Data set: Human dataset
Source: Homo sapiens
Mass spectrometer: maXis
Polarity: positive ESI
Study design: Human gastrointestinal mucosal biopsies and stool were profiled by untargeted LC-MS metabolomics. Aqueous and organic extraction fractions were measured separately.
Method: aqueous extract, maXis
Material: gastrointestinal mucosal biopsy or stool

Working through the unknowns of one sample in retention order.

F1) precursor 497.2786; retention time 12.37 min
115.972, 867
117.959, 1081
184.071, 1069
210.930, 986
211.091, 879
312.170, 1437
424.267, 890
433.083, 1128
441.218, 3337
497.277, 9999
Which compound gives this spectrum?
Neutral losses: C4H8 to 441.218.

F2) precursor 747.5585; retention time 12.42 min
184.075, 3589 "C12H10NO+"
185.079, 424
186.078, 420
303.288, 327 "C18H39O3+"
407.284, 490
425.284, 940
426.279, 740
481.306, 892 "C22H46N2O7P+"
482.321, 331 "C23H49NO7P+"
747.560, 9999 "precursor"
What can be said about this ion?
Best ion formula, uncertain: C40H80N2O8P+.

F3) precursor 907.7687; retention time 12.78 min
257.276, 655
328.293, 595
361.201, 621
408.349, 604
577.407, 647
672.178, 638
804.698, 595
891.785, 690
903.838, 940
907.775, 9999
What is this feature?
Best ion formula, uncertain: C57H104NaO6+.

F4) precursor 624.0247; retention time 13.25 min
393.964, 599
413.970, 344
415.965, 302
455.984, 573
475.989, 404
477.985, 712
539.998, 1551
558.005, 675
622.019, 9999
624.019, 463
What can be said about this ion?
Likely inorganic or metal-containing ion. This scan alone may not settle the call.

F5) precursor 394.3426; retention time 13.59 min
106.064, 143 "C7H8N+"
133.089, 80
134.095, 1742 "C9H12N+"
135.099, 174
251.166, 144
252.173, 95 "C18H22N+ (C10H22 lost)"
322.250, 1269 "C23H32N+ (C5H12 lost)"
323.254, 848
324.267, 128 "C23H34N+ (C5H10 lost)"
394.343, 9999 "precursor"
Best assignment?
[M+H]+ of C28H43N; best candidate, uncertain: DODPA, CC(C)(C)CC(C)(C)c1ccc(Nc2ccc(C(C)(C)CC(C)(C)C)cc2)cc1. Class: Benzene and substituted derivatives.
Ranked candidates for C28H43N [M+H]+: 55% DODPA, CC(C)(C)CC(C)(C)c1ccc(Nc2ccc(C(C)(C)CC(C)(C)C)cc2)cc1; 12% CCCCCC(C)(C)c1ccc(Nc2ccc(C(C)(C)CCCCC)cc2)cc1; 4% CCC(C)(C)C(C)(C)c1ccc(Nc2ccc(C(C)(C)C(C)(C)CC)cc2)cc1; 29% none of these

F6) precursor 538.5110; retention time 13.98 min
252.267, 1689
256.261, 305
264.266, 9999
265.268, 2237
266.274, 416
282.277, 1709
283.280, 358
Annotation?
Ranked ion formulas (unconfirmed): C36H64N3+ (37% of fragment height).

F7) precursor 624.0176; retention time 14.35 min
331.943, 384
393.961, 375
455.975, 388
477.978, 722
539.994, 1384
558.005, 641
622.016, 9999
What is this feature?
Likely inorganic or metal-containing ion.

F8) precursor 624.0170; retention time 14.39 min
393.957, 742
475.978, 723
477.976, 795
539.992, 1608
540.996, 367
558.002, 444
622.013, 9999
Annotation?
Likely inorganic or metal-containing ion.
